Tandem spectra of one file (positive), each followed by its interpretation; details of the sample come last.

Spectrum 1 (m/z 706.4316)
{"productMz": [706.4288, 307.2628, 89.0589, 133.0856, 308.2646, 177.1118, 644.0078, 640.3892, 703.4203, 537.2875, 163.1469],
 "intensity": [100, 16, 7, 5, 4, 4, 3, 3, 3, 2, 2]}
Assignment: Small ions: 163.1469 C12H19+, 133.0856 C6H13O3+, 89.0589 C4H9O2+. Retention time: 456 s.

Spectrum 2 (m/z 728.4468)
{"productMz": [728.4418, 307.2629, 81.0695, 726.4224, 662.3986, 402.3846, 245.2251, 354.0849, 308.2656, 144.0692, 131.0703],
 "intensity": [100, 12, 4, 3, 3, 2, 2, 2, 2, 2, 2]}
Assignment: Small ions: 131.0703 C6H11O3+, 81.0695 C6H9+. Retention time: 456 s.

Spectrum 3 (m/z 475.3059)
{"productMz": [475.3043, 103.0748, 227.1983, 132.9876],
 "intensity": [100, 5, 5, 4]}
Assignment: Ion formula probably C28H43O6+. Retention time: 457 s.

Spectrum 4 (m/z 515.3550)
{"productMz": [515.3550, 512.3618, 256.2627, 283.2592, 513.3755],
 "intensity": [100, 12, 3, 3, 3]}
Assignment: Ion formula probably C26H52NaO8+. A better scan would help confirm this. Retention time: 464 s.

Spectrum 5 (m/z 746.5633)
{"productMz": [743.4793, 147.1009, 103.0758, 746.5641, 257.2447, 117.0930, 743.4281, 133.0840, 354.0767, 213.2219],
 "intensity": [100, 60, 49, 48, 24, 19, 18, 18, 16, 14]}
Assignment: Ion formula C37H80NO13+; adduct and structure open. A better scan would help confirm this. Retention time: 464 s.

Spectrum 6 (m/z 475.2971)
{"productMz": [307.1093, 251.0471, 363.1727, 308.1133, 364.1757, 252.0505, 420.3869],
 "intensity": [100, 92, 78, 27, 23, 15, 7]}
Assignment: C28H44O4P+; most likely C28H43O4P as [M+H]+. No structure assigned. Retention time: 472 s.

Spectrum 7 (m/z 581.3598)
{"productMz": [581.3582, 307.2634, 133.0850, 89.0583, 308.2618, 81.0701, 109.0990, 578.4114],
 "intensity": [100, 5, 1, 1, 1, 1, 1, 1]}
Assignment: Small ions: 133.0850 C6H13O3+, 81.0701 C6H9+. Retention time: 473 s.

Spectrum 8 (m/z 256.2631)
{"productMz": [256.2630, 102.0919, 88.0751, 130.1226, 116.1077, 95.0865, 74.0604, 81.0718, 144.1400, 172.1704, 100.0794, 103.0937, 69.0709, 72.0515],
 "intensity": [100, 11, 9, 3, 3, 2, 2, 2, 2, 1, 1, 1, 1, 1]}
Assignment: C16H34NO+; most likely C16H33NO as [M+H]+. No structure assigned. A better scan would help confirm this. Retention time: 474 s.
Fragment ions: 74.0604 C3H8NO+; 88.0751 C4H10NO+; 102.0919 C5H12NO+; 130.1226 C7H16NO+; 256.2630 C16H34NO+ precursor
Ranked candidates for C16H33NO [M+H]+: 24% Palmitamide, CCCCCCCCCCCCCCCC(N)=O; 76% not listed

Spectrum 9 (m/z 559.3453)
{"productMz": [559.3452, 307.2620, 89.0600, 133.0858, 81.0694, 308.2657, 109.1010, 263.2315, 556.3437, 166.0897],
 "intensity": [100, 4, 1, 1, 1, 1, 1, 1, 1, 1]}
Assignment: Small ions: 133.0858 C6H13O3+, 109.1010 C8H13+, 81.0694 C6H9+. Retention time: 474 s.

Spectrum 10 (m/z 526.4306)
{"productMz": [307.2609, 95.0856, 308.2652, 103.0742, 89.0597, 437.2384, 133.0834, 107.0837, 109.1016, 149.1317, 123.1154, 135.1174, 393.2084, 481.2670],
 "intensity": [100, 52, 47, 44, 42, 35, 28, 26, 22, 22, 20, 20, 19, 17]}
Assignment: Small ions: 149.1317 C11H17+, 95.0856 C7H11+, 89.0597 C4H9O2+. Retention time: 475 s.

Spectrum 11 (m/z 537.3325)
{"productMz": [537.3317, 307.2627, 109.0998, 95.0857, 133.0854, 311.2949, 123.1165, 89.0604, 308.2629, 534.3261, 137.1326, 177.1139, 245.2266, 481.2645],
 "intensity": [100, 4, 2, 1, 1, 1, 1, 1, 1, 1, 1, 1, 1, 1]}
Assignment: Small ions: 133.0854 C6H13O3+, 123.1165 C9H15+, 95.0857 C7H11+. Retention time: 475 s.

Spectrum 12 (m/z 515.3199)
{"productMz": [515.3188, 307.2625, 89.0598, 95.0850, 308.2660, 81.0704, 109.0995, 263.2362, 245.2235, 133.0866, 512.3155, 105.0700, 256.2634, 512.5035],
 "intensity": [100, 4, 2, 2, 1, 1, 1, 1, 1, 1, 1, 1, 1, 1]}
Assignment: Small ions: 105.0700 C8H9+, 95.0850 C7H11+, 89.0598 C4H9O2+. Retention time: 476 s.

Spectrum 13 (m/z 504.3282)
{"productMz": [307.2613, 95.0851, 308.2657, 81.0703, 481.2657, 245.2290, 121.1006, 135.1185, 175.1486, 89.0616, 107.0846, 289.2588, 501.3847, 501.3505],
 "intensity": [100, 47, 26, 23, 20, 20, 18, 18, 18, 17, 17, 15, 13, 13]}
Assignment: Small ions: 121.1006 C9H13+, 107.0846 C8H11+, 95.0851 C7H11+. Retention time: 476 s.

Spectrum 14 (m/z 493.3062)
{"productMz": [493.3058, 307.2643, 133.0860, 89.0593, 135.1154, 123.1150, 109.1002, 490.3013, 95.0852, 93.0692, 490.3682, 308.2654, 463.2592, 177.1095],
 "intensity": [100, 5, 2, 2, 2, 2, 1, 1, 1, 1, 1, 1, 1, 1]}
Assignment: Ion formula probably C30H41N2O4+. A better scan would help confirm this. Retention time: 477 s.

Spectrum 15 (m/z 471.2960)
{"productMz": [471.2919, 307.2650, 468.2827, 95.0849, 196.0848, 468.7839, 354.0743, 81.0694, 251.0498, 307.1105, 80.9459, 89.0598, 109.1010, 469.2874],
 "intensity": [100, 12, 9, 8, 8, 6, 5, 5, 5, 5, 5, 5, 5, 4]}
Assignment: Ion formula probably C25H43O8+. A better scan would help confirm this. Retention time: 478 s.

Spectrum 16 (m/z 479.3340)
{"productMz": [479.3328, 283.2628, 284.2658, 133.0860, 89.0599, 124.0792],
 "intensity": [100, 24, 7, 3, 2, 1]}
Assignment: Tentative formulas, best first: C26H48NaO6+, score 0.13. Small ions: 133.0860 C6H13O3+, 89.0599 C4H9O2+. Retention time: 490 s.

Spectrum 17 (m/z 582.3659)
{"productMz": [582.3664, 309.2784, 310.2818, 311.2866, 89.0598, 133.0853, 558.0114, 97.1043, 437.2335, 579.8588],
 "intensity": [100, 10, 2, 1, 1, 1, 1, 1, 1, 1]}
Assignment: Small ions: 133.0853 C6H13O3+, 89.0598 C4H9O2+. Retention time: 493 s.

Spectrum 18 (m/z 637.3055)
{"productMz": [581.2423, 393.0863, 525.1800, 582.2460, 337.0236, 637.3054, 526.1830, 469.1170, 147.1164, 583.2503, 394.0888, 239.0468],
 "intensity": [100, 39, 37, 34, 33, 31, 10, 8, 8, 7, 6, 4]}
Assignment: Ion formula probably C33H51O8P2+. Retention time: 495 s.
Fragment ions: 147.1164 C11H15+; 469.1170 C21H27O8P2+; 525.1800 C25H35O8P2+; 581.2423 C29H43O8P2+; 637.3054 C33H51O8P2+ precursor
Ranked candidates for C33H50O8P2 [M+H]+: 47% CC(C)(C)c1ccc(OP2(=O)OCC3(CO2)COP(=O)(Oc2ccc(C(C)(C)C)cc2C(C)(C)C)OC3)c(C(C)(C)C)c1; 53% not listed

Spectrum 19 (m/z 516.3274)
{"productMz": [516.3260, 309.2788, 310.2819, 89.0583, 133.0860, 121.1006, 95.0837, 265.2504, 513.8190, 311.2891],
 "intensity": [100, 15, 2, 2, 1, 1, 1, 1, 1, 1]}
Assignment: Small ions: 133.0860 C6H13O3+, 121.1006 C9H13+. Retention time: 497 s.

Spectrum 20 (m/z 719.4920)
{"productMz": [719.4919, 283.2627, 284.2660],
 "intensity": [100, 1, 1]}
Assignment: [M+Na]+ of C36H72O12; a weak lead is CCCCCCCCCCCCCCCC(=O)OCCOCCOCCOCCOCCOCCOCCOCCOCCOCCO or something close to it. Likely class: Fatty Acyls. Another ion of the same compound would help confirm this. Retention time: 497 s.
Fragment ions: 283.2627 C18H35O2+; 719.4919 C36H72NaO12+ precursor

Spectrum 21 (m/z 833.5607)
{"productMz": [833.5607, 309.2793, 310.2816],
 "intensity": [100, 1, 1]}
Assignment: Ion formula probably C42H82NaO14+. Another ion of the same compound would help confirm this. Retention time: 501 s.

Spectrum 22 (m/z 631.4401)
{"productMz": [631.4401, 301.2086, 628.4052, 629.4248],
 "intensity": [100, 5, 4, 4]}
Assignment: Ion formula probably C32H64NaO10+. Another ion of the same compound would help confirm this. Retention time: 502 s.

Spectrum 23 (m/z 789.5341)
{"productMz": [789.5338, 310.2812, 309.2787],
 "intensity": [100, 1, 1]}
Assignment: Ion formula C40H78NaO13+; adduct and structure open. Another ion of the same compound would help confirm this. Retention time: 503 s.

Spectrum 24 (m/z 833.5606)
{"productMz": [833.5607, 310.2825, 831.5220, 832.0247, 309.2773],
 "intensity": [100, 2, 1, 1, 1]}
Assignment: Ion formula probably C42H82NaO14+. Another ion of the same compound would help confirm this. Retention time: 503 s.

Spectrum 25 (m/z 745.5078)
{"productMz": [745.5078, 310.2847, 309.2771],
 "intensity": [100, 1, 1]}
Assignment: C38H74NaO12+; most likely C38H74O12 as [M+Na]+. No structure assigned. Another ion of the same compound would help confirm this. Retention time: 505 s.
Fragment ions: 309.2771 C20H37O2+; 745.5078 C38H74NaO12+ precursor

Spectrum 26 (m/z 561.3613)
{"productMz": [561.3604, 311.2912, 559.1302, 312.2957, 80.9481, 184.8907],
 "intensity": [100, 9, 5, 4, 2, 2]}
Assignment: [M+H]+ of C25H48N6O8; a weak lead is deferoxamine, CC(=O)N(O)CCCCCNC(=O)CCC(=O)N(O)CCCCCNC(=O)CCC(=O)N(O)CCCCCN or something close to it. Retention time: 523 s.

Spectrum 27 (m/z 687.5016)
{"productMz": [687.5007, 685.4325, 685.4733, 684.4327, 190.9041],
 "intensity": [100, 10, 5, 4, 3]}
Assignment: Likely inorganic or metal-containing ion. A better scan would help confirm this. Retention time: 527 s.

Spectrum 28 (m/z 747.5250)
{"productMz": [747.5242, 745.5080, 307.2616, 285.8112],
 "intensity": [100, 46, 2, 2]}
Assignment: Ion formula probably C38H76NaO12+. A better scan would help confirm this. Retention time: 534 s.

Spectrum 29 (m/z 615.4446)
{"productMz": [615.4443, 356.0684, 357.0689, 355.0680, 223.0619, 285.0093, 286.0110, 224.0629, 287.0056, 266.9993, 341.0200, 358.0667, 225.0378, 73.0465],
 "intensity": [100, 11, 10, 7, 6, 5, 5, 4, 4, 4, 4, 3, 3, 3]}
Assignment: Likely siloxane background ion. Retention time: 538 s.

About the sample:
Source given for the study: Marine Sediment
MS platform: impact
Study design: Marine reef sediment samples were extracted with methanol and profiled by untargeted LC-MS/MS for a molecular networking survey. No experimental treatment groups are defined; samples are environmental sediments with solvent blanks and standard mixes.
Sample metadata: material: marine reef sediment; method: C18 RP-UHPLC, positive mode, Bruker maXis Impact; extract: 50% methanol
Title: SEED Sediment Samples Dec 2018
